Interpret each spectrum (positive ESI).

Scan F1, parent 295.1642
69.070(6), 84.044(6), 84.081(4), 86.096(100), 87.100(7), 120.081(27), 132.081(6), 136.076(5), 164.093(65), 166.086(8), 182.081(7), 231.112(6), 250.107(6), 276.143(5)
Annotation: Likely H-Leu-Tyr-OH, CC(C)CC(N)C(=O)NC(Cc1ccc(O)cc1)C(=O)O or a close isomer (C15H22N2O4, [M+H]+). Class: Carboxylic acids and derivatives. Observed at 1.2 min.
Peak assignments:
- 69.070 C5H9+
- 84.044 C4H6NO+
- 84.081 C5H10N+
- 86.096 C5H12N+
- 120.081 C8H10N+
- 132.081 C9H10N+
- 136.076 C8H10NO+
- 164.093 C6H14NO4+
- 166.086 C9H12NO2+
- 182.081 C9H12NO3+
- 231.112 C13H15N2O2+ (loss of C2H8O2)
- 250.107 C13H16NO4+ (loss of C2H7N)
Possible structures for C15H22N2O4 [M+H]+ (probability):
- Ile-Tyr, CCC(C)C(N)C(=O)NC(Cc1ccc(O)cc1)C(=O)O: 0.27
- H-Leu-Tyr-OH, CC(C)CC(N)C(=O)NC(Cc1ccc(O)cc1)C(=O)O: 0.11
- other: 0.62

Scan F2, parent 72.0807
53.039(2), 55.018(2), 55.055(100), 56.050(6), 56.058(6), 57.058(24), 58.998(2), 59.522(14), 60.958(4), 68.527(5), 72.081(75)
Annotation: Ion formula C4H10N+; adduct and structure open. May be an in-source fragment. Observed at 1.2 min.
Peak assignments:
- 55.055 C4H7+ (loss of NH3)
- 56.050 C3H6N+ (loss of CH4)
- 72.081 C4H10N+ (precursor)

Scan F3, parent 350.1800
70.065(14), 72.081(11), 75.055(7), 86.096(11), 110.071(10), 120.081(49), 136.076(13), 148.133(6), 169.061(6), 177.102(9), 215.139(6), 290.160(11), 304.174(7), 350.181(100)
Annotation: Best ion formula, uncertain: C15H28NO8+. This scan alone may not settle the call. Observed at 1.2 min.
Peak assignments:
- 70.065 C4H8N+
- 72.081 C4H10N+
- 86.096 C5H12N+
- 120.081 C8H10N+
- 136.076 C8H10NO+
- 148.133 C7H18NO2+
- 290.160 C13H24NO6+ (loss of C2H4O2)
- 304.174 C14H26NO6+ (loss of CH2O2)
- 350.181 C15H28NO8+ (precursor)

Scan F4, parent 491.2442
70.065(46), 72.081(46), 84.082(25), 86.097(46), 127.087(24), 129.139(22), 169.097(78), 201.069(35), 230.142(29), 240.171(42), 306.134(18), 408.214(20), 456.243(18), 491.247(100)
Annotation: Small ions: 129.139 C7H17N2+, 86.097 C5H12N+, 84.082 C5H10N+, 72.081 C4H10N+, 70.065 C4H8N+. Commonly read as 86.097 (leucine or isoleucine immonium), 84.082 (lysine or pipecolate immonium), 70.065 (proline immonium), though other structures fit. No confident formula. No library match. Observed at 1.3 min.

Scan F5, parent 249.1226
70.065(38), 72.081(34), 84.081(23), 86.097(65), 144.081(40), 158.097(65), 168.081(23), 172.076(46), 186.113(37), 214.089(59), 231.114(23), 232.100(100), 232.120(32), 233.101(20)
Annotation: Ion formula C13H17N2O3+; adduct and structure open. Observed at 1.3 min.
Peak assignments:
- 70.065 C4H8N+
- 72.081 C4H10N+
- 84.081 C5H10N+
- 86.097 C5H12N+
- 144.081 C10H10N+
- 158.097 C11H12N+ (loss of C2H5NO3)
- 168.081 C12H10N+ (loss of CH7NO3)
- 172.076 C11H10NO+ (loss of C2H7NO2)
- 231.114 C13H15N2O2+ (loss of H2O)
Possible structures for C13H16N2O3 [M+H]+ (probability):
- 2-amino-3-[2-(2-hydroxyethyl)-1H-indol-3-yl]propanoic acid, NC(Cc1c(CCO)[nH]c2ccccc12)C(=O)O: 0.20
- other: 0.80

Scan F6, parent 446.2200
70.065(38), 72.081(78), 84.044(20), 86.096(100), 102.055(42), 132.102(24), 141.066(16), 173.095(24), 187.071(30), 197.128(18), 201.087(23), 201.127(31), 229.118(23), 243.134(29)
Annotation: Small ions: 102.055 C4H8NO2+, 86.096 C5H12N+, 84.044 C4H6NO+, 72.081 C4H10N+, 70.065 C4H8N+. Commonly read as 86.096 (leucine or isoleucine immonium), 84.044 (glutamate or glutamine fragment), 70.065 (proline immonium), though other structures fit. No confident formula. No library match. Observed at 1.3 min.

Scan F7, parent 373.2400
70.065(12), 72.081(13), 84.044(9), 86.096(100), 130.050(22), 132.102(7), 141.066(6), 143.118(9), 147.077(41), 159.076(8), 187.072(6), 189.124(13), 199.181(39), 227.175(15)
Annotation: Small ions: 130.050 C5H8NO3+, 86.096 C5H12N+, 84.044 C4H6NO+, 72.081 C4H10N+, 70.065 C4H8N+. Commonly read as 86.096 (leucine or isoleucine immonium), though other structures fit. No confident formula. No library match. Observed at 1.3 min.

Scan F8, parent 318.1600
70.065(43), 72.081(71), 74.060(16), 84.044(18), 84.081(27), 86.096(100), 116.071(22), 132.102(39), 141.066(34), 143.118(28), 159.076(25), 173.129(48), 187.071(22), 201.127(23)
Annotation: Small ions: 116.071 C5H10NO2+, 86.096 C5H12N+, 84.081 C5H10N+, 84.044 C4H6NO+, 74.060 C3H8NO+, 72.081 C4H10N+, 70.065 C4H8N+. Commonly read as 86.096 (leucine or isoleucine immonium), 84.081 (lysine or pipecolate immonium), 84.044 (glutamate or glutamine fragment), though other structures fit. No confident formula. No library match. Observed at 1.4 min.

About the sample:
Species: Mus musculus
MS platform: Q Exactive
Treatment: air (control)
Medium: high-fat diet
Material: feces
Health: healthy
Method: RPLC positive mode Q Exactive
Time: age 13.5 weeks
Genotype: Ldlr knockout
Title: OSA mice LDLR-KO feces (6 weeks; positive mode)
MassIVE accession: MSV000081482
